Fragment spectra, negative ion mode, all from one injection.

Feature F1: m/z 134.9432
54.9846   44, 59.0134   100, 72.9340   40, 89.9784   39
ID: Likely inorganic or metal-containing ion. (p = 0.65) The spectrum may be mixed. Eluted at 17.3 min. Energy setting: 35.

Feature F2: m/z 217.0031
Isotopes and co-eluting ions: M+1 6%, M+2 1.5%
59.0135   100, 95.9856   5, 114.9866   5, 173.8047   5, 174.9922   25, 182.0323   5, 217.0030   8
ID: Neutral losses: C2H2O to 174.9922. Candidate ion formulas, none certain: C4H11O6P2-, score 0.24. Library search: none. Eluted at 17.3 min. Energy setting: 35.

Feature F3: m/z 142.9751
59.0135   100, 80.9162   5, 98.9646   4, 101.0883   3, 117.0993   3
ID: Ion formula probably C2H4ClO5-. This ion alone may not settle the call. (p = 0.87) The spectrum may be mixed. Eluted at 17.3 min. Energy setting: 35.

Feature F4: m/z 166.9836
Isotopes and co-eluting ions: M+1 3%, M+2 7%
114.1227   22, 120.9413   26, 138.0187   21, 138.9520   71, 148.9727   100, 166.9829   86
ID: Likely inorganic or metal-containing ion. (p = 0.65). Eluted at 17.2 min. Energy setting: 35.

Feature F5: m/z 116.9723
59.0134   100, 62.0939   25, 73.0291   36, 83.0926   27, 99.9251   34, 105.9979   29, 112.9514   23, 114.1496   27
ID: Formula: undetermined. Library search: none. Eluted at 17.2 min. Energy setting: 35.

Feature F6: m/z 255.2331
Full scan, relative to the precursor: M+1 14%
59.0135   100 C2H3O2-, 156.9902   4, 255.2326   54 C16H31O2- (precursor)
ID: Likely formula C16H32O2 ([M-H]-, ion C16H31O2-). (p = 0.73). Eluted at 17.2 min. Energy setting: 35.
Ranked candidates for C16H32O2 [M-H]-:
  Tetradecyl acetate, CCCCCCCCCCCCCCOC(C)=O, p=0.25
  tetradecan-2-yl acetate, CCCCCCCCCCCCC(C)OC(C)=O, p=0.04
  none of these, p=0.71

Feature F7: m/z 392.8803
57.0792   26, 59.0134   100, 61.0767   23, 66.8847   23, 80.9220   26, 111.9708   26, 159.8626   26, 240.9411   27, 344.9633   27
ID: Likely inorganic or metal-containing ion. (p = 0.65). Eluted at 17.2 min. Energy setting: 35.

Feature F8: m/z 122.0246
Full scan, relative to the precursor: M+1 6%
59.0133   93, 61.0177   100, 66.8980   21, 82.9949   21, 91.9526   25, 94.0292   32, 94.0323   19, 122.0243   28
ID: Ion formula probably C6H4NO2-. Eluted at 17.3 min. Energy setting: 35.

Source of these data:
Organism: Vibrio cholerae
Acquired on: Thermo Fusion Orbitrap
Study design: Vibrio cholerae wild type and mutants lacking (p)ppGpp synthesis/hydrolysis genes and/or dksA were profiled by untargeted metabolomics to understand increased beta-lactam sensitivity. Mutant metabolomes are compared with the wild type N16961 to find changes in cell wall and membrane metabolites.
Sample metadata: method: hilic neg; strain: N16961 background; material: bacterial cells; sample source: Bacterial origin; factor: mutanat
Study: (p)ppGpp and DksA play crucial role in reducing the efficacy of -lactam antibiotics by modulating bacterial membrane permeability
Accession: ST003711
